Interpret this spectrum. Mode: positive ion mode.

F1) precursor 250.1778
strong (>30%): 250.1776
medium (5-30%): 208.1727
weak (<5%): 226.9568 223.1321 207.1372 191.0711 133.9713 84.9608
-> Ion formula C13H25NNaO2+; adduct and structure open. Another ion of the same compound would help confirm this. Retention time: 4.1 min.

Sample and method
Listed for the study as a whole: Homo sapiens, environmental samples
Instrument: Orbitrap (Q-Exactive)
Preparation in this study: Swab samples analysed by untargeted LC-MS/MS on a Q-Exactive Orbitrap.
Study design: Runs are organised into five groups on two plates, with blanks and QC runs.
Material: swab
